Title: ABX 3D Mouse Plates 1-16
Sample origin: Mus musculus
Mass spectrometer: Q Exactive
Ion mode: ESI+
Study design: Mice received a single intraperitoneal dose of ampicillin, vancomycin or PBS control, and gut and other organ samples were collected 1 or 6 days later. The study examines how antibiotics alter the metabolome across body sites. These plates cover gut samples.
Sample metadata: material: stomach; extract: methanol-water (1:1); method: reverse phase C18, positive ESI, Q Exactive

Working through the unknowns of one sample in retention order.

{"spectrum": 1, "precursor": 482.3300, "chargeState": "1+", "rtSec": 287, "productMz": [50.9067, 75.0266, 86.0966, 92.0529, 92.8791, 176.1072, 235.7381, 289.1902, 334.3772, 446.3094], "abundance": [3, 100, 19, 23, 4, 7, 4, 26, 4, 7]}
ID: Tentatively CSCCNC(=O)CCC(C)C1CCC2C3C(O)C(O)C4CC(O)CCC4(C)C3CCC12C (C27H47NO4S, [M+H]+).
Candidates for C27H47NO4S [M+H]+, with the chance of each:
- CSCCNC(=O)CCC(C)C1CCC2C3C(O)C(O)C4CC(O)CCC4(C)C3CCC12C, p=66%
- CSCCNC(=O)CCC(C)C1CCC2C3C(O)CC4CC(O)CCC4(C)C3CC(O)C12C, p=6%
- not listed, p=28%
Annotated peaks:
- m/z 75.0266 C3H7S+
- m/z 86.0966 C5H12N+
- m/z 92.0529 C3H10NS+
- m/z 176.1072 C11H14NO+
- m/z 446.3094 C27H44NO2S+

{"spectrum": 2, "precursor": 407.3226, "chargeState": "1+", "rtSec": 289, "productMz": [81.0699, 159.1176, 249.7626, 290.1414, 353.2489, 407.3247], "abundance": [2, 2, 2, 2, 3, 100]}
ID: Tentative composition C22H44N2NaO3+. Another ion of the same compound would help confirm this.

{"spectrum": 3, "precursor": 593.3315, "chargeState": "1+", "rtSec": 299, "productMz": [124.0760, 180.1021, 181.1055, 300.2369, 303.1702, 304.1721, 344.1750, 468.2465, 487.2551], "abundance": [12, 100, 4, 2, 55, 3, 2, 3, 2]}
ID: Tentatively Urobilinogen, CCC1=C(C)C(Cc2[nH]c(Cc3[nH]c(CC4NC(=O)C(C)=C4CC)c(C)c3CCC(=O)O)c(CCC(=O)O)c2C)NC1=O (C33H44N4O6, [M+H]+). Class: Tetrapyrroles and derivatives.
Candidates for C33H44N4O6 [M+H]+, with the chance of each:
- Urobilinogen, CCC1=C(C)C(Cc2[nH]c(Cc3[nH]c(CC4NC(=O)C(C)=C4CC)c(C)c3CCC(=O)O)c(CCC(=O)O)c2C)NC1=O, p=63%
- CCC1=C(C)C(Cc2[nH]c(Cc3[nH]c(CC4NC(=O)C(CC)=C4C)c(C)c3CCC(=O)O)c(CCC(=O)O)c2C)NC1=O, p=6%
- not listed, p=31%
Annotated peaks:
- m/z 124.0760 C7H10NO+
- m/z 180.1021 C10H14NO2+
- m/z 303.1702 C17H23N2O3+
